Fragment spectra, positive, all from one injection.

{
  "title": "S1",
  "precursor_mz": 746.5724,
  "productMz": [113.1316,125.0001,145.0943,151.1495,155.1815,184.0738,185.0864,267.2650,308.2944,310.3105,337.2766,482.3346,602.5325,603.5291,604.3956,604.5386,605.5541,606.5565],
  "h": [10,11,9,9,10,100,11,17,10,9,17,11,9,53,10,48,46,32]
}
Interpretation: Ion formula probably C41H81NO8P+. Likely class: Glycerophospholipids. Retention 920 s.
Assigned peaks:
- 113.1316 C8H17+
- 125.0001 C2H6O4P+
- 308.2944 C20H38NO+
- 310.3105 C20H40NO+
- 337.2766 C24H35N+•
- 603.5291 C39H71O4+
- 604.3956 C31H59NO8P+
- 604.5386 C35H75NO4P+
- 606.5565 C35H77NO4P+

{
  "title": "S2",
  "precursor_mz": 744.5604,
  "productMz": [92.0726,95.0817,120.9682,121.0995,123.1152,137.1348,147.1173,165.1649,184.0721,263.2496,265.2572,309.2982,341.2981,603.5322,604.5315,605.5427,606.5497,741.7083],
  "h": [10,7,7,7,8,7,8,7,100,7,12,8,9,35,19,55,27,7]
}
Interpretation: Low-mass fragments fit 147.1173 C11H15+. Retention 967 s.

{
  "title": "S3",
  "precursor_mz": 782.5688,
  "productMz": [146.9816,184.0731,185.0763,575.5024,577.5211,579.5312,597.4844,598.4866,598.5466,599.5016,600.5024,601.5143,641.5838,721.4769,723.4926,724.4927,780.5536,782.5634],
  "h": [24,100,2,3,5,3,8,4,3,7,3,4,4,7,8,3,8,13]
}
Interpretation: Ion formula probably C42H82NNaO8P+. Likely class: Glycerophospholipids. Retention 978 s.
Assigned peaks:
- 146.9816 C2H5NaO4P+
- 723.4926 C39H73NaO8P+
- 782.5634 C42H82NNaO8P+ precursor

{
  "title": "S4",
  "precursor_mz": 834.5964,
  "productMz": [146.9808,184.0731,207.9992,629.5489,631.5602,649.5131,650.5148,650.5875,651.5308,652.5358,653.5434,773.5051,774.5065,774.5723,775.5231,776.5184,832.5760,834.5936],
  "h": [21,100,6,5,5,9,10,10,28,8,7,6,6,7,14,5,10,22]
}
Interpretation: Likely the lipid PC 40:6 (C48H84NO8P, [M+H]+). This scan alone may not settle the call. Retention 980 s.
Assigned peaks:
- 207.9992 C5H7NO6P+
- 629.5489 C41H73O4+
- 650.5148 C42H68NO4+
- 650.5875 C44H76NO2+
- 774.5723 C46H81NO6P+
- 775.5231 C45H76O8P+
- 776.5184 C44H75NO8P+
- 834.5936 C48H85NO8P+ precursor

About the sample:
MS platform: maXis
Study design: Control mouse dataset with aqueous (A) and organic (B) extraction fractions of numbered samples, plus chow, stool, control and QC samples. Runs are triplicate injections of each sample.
Preparation in this study: Aqueous and organic extraction fractions; LC-MS on a Bruker maXis QTOF.
Run type: pooled QC
Study: Mouse dataset
Repository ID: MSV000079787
